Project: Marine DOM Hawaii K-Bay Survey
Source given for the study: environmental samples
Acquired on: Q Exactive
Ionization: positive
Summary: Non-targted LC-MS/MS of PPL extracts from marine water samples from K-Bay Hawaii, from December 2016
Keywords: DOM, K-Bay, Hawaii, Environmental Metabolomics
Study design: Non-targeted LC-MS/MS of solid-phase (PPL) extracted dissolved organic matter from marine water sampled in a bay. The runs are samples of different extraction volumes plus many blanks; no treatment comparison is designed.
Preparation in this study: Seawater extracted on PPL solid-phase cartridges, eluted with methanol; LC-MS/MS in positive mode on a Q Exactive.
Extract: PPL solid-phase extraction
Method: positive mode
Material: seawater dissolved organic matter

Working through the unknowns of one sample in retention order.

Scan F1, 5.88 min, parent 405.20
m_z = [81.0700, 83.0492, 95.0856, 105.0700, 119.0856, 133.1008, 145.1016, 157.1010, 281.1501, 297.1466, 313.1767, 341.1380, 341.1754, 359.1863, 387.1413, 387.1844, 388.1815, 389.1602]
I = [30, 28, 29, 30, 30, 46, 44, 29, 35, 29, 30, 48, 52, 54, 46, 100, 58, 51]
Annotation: By mass alone: 157.1010 C12H13+, 145.1016 C11H13+, 133.1008 C10H13+, 119.0856 C9H11+, 105.0700 C8H9+, 95.0856 C7H11+, 83.0492 C5H7O+, 81.0700 C6H9+.

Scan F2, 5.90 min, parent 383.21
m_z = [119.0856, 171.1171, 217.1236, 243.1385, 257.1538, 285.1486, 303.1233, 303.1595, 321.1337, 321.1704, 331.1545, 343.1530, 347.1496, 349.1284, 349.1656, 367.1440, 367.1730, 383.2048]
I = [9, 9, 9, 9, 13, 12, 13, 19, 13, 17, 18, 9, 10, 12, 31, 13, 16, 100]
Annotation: By mass alone: 171.1171 C13H15+, 119.0856 C9H11+.

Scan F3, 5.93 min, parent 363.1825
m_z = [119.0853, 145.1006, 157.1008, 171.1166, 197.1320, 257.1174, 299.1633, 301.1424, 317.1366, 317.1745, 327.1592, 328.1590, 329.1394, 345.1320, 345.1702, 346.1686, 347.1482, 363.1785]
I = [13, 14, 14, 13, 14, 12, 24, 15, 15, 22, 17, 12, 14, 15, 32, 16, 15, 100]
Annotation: By mass alone: 171.1166 C13H15+, 157.1008 C12H13+, 145.1006 C11H13+, 119.0853 C9H11+.

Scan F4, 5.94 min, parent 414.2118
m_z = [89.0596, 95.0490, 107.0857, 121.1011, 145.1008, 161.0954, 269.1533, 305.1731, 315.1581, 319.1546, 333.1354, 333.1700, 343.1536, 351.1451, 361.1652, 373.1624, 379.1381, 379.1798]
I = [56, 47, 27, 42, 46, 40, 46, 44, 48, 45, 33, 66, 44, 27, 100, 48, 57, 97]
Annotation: By mass alone: 145.1008 C11H13+, 121.1011 C9H13+, 107.0857 C8H11+, 89.0596 C4H9O2+.

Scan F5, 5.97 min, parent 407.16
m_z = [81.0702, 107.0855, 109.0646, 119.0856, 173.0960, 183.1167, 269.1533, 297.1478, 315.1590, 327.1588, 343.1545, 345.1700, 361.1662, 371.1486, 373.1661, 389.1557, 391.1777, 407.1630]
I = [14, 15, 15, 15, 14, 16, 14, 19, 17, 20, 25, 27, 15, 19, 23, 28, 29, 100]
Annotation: By mass alone: 119.0856 C9H11+, 107.0855 C8H11+, 81.0702 C6H9+.

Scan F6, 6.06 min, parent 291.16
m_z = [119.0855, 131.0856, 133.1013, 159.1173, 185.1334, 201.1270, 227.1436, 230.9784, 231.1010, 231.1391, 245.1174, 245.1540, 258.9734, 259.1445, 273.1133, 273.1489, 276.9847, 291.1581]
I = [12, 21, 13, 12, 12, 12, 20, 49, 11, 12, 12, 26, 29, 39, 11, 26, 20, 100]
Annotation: By mass alone: 159.1173 C12H15+, 133.1013 C10H13+, 131.0856 C10H11+, 119.0855 C9H11+.

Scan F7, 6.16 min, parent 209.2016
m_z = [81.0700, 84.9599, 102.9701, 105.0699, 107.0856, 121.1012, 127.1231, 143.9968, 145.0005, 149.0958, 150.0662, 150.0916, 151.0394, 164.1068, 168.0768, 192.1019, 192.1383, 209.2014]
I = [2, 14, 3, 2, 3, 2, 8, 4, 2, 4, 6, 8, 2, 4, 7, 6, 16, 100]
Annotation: By mass alone: 127.1231 C7H15N2+, 121.1012 C9H13+, 107.0856 C8H11+, 81.0700 C6H9+.

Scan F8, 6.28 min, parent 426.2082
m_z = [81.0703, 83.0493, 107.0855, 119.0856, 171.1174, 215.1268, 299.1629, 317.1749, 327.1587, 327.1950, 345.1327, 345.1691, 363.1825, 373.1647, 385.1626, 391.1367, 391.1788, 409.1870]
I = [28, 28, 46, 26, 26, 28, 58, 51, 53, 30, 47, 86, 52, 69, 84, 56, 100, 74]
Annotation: By mass alone: 171.1174 C13H15+, 119.0856 C9H11+, 107.0855 C8H11+, 83.0493 C5H7O+, 81.0703 C6H9+.

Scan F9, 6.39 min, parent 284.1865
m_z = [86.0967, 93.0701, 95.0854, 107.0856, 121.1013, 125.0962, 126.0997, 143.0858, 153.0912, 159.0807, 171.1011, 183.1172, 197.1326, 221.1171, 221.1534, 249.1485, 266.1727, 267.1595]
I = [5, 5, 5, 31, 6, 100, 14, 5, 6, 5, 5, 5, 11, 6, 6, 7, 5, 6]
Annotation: By mass alone: 125.0962 C8H13O+, 121.1013 C9H13+, 107.0856 C8H11+, 86.0967 C5H12N+.

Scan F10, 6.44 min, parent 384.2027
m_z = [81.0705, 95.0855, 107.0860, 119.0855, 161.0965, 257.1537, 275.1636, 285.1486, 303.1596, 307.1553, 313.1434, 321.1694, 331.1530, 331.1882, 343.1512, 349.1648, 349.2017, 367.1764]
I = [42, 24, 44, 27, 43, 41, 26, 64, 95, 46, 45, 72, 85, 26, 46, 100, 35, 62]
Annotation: By mass alone: 119.0855 C9H11+, 107.0860 C8H11+, 95.0855 C7H11+, 81.0705 C6H9+.

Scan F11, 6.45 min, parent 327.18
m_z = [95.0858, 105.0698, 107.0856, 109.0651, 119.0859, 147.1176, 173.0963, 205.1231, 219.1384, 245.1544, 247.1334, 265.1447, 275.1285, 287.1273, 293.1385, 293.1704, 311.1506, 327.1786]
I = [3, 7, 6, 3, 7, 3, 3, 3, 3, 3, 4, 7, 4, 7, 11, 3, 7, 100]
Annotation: By mass alone: 147.1176 C11H15+, 119.0859 C9H11+, 109.0651 C7H9O+, 107.0856 C8H11+, 105.0698 C8H9+, 95.0858 C7H11+.

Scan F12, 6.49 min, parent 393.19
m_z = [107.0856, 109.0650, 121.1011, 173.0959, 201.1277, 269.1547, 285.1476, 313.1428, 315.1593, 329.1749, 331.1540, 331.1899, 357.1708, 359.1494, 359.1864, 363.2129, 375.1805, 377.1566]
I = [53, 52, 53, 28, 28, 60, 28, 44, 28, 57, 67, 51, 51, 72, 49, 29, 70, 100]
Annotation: By mass alone: 121.1011 C9H13+, 109.0650 C7H9O+, 107.0856 C8H11+.

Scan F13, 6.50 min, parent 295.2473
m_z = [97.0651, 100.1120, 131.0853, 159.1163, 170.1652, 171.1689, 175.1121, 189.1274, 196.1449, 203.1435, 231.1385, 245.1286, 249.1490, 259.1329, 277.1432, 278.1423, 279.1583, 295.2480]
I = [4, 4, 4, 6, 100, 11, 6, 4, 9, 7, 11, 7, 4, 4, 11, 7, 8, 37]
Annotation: By mass alone: 170.1652 C9H20N3+.

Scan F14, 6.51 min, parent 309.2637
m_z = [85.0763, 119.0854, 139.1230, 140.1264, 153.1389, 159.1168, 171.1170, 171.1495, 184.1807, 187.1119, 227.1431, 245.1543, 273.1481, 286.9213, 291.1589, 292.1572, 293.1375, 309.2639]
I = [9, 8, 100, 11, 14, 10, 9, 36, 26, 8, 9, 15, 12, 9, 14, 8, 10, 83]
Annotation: By mass alone: 171.1495 C9H19N2O+, 153.1389 C9H17N2+, 139.1230 C8H15N2+, 85.0763 C4H9N2+.

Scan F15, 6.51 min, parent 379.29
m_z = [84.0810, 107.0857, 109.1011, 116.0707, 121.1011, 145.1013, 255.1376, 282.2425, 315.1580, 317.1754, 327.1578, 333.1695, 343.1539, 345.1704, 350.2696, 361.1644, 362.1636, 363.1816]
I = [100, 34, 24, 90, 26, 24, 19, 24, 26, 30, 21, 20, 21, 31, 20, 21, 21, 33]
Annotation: By mass alone: 145.1013 C11H13+, 121.1011 C9H13+, 116.0707 C5H10NO2+, 109.1011 C8H13+, 107.0857 C8H11+, 84.0810 C5H10N+.

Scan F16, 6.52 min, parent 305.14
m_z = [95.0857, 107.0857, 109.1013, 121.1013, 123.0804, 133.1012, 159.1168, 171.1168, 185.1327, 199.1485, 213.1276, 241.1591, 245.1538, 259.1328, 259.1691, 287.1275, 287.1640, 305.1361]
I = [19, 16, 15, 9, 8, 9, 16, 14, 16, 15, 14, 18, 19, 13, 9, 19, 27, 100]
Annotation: By mass alone: 171.1168 C13H15+, 159.1168 C12H15+, 133.1012 C10H13+, 121.1013 C9H13+, 109.1013 C8H13+, 107.0857 C8H11+, 95.0857 C7H11+.

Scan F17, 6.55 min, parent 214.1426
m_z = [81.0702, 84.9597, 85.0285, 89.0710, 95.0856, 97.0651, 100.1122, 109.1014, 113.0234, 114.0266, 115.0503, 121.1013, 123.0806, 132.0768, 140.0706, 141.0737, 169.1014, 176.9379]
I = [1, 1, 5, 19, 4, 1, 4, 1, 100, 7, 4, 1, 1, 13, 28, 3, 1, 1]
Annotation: By mass alone: 140.0706 C7H10NO2+, 113.0234 C5H5O3+, 85.0285 C4H5O2+.

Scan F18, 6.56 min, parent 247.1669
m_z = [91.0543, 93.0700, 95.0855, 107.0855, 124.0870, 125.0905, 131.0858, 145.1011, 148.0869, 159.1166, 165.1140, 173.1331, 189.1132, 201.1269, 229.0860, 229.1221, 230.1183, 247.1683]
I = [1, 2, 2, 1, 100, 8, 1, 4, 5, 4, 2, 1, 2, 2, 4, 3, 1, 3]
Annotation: Possibly a dimer of the ion at 124.0870. By mass alone: 148.0869 C8H10N3+, 124.0870 C6H10N3+.

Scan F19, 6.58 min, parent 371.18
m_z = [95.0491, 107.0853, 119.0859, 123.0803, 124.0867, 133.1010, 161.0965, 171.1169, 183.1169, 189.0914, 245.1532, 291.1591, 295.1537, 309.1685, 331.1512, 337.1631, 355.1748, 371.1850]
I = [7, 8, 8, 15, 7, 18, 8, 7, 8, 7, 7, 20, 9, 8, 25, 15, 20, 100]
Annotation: By mass alone: 171.1169 C13H15+, 133.1010 C10H13+, 124.0867 C6H10N3+, 119.0859 C9H11+, 107.0853 C8H11+, 95.0491 C6H7O+.

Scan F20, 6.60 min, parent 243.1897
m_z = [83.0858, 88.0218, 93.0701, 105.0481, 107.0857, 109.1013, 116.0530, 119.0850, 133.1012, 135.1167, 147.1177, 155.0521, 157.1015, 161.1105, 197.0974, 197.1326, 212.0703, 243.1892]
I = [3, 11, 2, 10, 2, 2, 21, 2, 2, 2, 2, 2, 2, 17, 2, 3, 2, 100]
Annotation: By mass alone: 109.1013 C8H13+, 83.0858 C6H11+.

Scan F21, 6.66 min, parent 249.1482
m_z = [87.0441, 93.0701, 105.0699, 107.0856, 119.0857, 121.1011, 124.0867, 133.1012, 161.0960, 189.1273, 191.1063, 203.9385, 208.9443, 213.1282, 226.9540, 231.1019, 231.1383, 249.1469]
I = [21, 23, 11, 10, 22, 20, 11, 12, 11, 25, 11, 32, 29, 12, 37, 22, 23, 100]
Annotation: By mass alone: 133.1012 C10H13+, 121.1011 C9H13+, 119.0857 C9H11+, 107.0856 C8H11+, 105.0699 C8H9+, 93.0701 C7H9+, 87.0441 C4H7O2+.

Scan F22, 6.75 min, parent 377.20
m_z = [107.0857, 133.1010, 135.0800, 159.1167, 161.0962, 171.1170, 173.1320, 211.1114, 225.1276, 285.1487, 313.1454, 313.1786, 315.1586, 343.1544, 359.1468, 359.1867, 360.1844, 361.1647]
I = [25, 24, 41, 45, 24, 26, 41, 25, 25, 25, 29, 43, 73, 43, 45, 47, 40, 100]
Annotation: By mass alone: 173.1320 C13H17+, 171.1170 C13H15+, 159.1167 C12H15+, 133.1010 C10H13+, 107.0857 C8H11+.

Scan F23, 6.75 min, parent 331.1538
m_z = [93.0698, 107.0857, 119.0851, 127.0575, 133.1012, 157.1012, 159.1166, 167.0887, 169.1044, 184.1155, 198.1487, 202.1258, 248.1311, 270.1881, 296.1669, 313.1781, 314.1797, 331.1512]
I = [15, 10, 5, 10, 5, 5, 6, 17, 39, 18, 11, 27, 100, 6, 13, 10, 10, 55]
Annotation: By mass alone: 159.1166 C12H15+, 157.1012 C12H13+, 133.1012 C10H13+, 107.0857 C8H11+, 93.0698 C7H9+.

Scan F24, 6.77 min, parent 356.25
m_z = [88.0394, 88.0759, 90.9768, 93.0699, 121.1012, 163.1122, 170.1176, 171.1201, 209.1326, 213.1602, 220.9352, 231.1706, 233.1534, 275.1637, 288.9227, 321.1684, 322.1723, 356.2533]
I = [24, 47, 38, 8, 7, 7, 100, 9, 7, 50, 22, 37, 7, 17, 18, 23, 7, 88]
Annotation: By mass alone: 121.1012 C9H13+, 93.0699 C7H9+, 88.0759 C4H10NO+, 88.0394 C3H6NO2+.

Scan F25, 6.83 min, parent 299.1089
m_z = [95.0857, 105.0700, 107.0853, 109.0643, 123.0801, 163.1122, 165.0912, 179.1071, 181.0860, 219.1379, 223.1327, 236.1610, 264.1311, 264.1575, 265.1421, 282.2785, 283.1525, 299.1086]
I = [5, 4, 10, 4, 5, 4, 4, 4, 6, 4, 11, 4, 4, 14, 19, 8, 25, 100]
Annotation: By mass alone: 107.0853 C8H11+, 105.0700 C8H9+, 95.0857 C7H11+.
